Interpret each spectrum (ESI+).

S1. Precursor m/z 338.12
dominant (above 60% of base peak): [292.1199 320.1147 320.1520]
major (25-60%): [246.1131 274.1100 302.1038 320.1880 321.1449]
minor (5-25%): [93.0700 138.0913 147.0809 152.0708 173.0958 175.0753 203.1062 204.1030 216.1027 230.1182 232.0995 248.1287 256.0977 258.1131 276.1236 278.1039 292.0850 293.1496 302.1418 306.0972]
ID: Small ions: 152.0708 C8H10NO2+, 138.0913 C8H12NO+, 93.0700 C7H9+. Retention 182 s.

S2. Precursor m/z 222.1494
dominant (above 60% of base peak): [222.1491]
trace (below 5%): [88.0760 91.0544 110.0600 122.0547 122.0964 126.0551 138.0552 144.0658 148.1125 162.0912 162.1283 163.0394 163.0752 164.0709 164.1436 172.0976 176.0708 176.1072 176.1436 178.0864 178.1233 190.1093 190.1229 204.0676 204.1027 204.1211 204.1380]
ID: Small ions: 164.1436 C11H18N+, 162.1283 C11H16N+, 138.0552 C7H8NO2+, 126.0551 C6H8NO2+, 122.0964 C8H12N+, 110.0600 C6H8NO+, 91.0544 C7H7+, 88.0760 C4H10NO+. Possible markers: 91.0544 (benzyl or tropylium). Retention 40 s.

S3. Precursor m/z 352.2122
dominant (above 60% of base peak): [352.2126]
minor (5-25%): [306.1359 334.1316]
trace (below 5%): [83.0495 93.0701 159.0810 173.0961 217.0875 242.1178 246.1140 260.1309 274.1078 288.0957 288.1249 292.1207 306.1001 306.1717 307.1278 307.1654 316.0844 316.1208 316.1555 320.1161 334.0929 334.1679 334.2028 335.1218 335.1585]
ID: Small ions: 93.0701 C7H9+, 83.0495 C5H7O+. Retention 188 s.

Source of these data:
Source given for the study: environmental samples
Mass spectrometer: Q Exactive
Preparation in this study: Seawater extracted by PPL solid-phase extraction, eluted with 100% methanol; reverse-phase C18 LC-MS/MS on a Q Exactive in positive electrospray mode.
Material: seawater dissolved organic matter
Extract: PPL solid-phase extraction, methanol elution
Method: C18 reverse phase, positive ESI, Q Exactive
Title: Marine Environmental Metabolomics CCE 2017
